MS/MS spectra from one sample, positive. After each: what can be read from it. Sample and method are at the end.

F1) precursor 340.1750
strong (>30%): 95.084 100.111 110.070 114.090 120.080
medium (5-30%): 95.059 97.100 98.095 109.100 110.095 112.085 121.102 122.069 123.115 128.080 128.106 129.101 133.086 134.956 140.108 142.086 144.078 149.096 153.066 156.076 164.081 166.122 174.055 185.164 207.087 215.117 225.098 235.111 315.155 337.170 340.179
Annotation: Small ions: 140.108 C8H14NO+, 121.102 C9H13+, 100.111 C6H14N+, 98.095 C6H12N+, 97.100 C7H13+. No formula scored well. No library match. Elutes at 312 s.

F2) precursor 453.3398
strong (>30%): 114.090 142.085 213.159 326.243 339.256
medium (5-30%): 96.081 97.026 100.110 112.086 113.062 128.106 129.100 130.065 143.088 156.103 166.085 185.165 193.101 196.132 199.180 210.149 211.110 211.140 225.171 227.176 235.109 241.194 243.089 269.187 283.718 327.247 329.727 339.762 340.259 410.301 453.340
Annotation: Small ions: 100.110 C6H14N+. Ranked ion formulas (unconfirmed): C24H45N4O4+, score 0.09. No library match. Elutes at 316 s.

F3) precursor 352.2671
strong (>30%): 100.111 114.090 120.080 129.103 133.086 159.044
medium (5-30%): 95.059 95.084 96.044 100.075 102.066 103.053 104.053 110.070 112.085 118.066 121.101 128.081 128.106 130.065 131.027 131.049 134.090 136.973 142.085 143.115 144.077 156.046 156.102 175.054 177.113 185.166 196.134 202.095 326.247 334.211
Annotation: Small ions: 121.101 C9H13+, 100.111 C6H14N+. No formula scored well. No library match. Elutes at 318 s.

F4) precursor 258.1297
strong (>30%): 96.043 [C5H6NO+] 148.111 [C10H14N+] 152.107 [C9H14NO+] 194.118 [C11H16NO2+]
medium (5-30%): 95.048 [C6H7O+] 110.059 [C6H8NO+] 111.043 [C6H7O2+] 112.051 113.059 [C6H9O2+] 128.070 [C6H10NO2+] 129.054 [C6H9O3+] 130.086 [C6H12NO2+] 153.110 166.123 [C10H16NO+] 195.121 212.128 [C11H18NO3+]
weak (<5%): 96.079 [C6H10N+] 108.080 110.095 112.075 [C6H10NO+] 124.075 124.111 133.088 134.095 [C9H12N+] 138.054 140.107 149.115 176.107 [C11H14NO+]
Annotation: Likely formula C12H19NO5 ([M+H]+, ion C12H20NO5+). Elutes at 322 s.

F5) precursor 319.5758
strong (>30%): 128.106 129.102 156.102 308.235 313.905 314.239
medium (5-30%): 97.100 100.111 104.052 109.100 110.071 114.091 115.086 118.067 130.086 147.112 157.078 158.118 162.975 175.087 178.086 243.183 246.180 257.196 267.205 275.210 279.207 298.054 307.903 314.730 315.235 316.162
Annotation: Small ions: 115.086 C5H11N2O+, 100.111 C6H14N+, 97.100 C7H13+. No formula scored well. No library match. Elutes at 327 s.

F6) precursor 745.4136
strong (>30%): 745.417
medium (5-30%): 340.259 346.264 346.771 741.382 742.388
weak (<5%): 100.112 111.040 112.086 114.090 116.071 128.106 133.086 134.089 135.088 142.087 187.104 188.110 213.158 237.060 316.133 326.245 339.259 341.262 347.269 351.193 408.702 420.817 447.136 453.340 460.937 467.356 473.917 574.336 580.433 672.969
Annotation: Small ions: 142.087 C7H12NO2+, 116.071 C5H10NO2+, 100.112 C6H14N+. No formula scored well. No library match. Elutes at 328 s.

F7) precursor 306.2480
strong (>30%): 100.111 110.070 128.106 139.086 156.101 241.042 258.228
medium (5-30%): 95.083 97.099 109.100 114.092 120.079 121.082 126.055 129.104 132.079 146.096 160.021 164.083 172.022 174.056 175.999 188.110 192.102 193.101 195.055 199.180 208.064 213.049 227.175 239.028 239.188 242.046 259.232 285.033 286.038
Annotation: Small ions: 100.111 C6H14N+, 97.099 C7H13+. No formula scored well. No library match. Elutes at 328 s.

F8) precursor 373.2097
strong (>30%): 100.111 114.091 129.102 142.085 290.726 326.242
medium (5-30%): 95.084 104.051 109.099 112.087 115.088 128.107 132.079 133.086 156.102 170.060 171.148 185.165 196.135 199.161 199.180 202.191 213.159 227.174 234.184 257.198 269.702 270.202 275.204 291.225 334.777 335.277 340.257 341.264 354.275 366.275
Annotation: Small ions: 100.111 C6H14N+. Ranked ion formulas (unconfirmed): C21H29N2O4+, score 0.11. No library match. Elutes at 329 s.

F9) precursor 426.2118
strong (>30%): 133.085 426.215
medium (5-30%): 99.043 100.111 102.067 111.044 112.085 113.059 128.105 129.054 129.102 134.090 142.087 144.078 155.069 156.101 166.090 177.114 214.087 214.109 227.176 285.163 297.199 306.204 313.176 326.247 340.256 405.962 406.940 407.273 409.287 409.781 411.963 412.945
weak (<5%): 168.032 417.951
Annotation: Small ions: 142.087 C7H12NO2+, 100.111 C6H14N+. No formula scored well. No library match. Elutes at 329 s.

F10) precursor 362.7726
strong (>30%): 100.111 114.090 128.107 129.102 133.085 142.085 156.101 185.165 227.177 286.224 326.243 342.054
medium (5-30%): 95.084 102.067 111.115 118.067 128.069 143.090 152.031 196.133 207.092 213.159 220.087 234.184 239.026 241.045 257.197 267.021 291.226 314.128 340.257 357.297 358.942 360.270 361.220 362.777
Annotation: Small ions: 111.115 C8H15+, 100.111 C6H14N+. No formula scored well. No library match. Elutes at 330 s.

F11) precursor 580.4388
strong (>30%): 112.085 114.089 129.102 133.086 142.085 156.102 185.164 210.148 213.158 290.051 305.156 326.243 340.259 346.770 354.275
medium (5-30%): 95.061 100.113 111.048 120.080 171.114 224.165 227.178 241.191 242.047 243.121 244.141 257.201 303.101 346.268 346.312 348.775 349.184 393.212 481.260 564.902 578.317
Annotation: Small ions: 100.113 C6H14N+, 95.061 C5H7N2+. No formula scored well. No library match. Elutes at 333 s.

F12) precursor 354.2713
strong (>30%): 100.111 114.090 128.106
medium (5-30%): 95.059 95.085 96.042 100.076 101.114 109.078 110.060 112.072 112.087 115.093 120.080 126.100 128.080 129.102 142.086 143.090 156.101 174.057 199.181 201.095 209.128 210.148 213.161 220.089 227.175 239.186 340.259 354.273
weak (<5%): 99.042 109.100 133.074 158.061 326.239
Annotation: Small ions: 100.111 C6H14N+. Ranked ion formulas (unconfirmed): C19H36N3O3+, score 0.24. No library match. Elutes at 333 s.

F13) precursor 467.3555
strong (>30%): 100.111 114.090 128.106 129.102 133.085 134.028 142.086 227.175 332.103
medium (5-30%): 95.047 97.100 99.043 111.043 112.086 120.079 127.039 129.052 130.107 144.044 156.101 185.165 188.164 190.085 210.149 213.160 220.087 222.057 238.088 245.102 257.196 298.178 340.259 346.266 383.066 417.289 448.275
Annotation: Small ions: 100.111 C6H14N+, 97.100 C7H13+. No formula scored well. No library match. Elutes at 334 s.

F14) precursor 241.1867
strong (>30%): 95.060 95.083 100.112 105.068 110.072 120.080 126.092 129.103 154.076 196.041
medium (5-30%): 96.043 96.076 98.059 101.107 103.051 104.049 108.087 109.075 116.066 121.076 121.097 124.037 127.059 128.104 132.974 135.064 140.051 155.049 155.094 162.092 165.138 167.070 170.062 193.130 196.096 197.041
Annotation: Small ions: 165.138 C10H17N2+, 101.107 C5H13N2+, 100.112 C6H14N+. No formula scored well. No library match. Elutes at 335 s.

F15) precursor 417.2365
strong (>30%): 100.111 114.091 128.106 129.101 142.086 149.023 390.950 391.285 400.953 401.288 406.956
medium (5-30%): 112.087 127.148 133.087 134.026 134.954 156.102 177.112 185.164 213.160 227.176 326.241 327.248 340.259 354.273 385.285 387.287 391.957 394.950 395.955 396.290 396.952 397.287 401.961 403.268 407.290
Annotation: Best ion formula, uncertain: C23H33N2O5+. This scan alone may not settle the call. Much of the strong signal is not assigned to this ion. Elutes at 340 s.

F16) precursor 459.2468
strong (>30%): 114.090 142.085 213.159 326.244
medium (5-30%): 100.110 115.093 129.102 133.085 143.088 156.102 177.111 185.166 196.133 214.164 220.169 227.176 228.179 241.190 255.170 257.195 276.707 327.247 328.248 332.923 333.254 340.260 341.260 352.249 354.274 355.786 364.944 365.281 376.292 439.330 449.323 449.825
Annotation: Small ions: 100.110 C6H14N+. Ranked ion formulas (unconfirmed): C25H35N2O6+, score 0.13. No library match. Elutes at 340 s.

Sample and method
Organism: Photorhabdus or Xenorhabdus
Mass spectrometer: impact
Study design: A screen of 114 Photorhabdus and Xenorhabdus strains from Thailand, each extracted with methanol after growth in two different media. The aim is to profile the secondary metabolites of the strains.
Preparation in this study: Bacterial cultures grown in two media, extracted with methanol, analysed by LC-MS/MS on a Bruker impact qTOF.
Material: bacterial culture extract
Extract: methanol
Method: Bruker impact qTOF LC-MS/MS
Title: PhotoXeno Thai screen
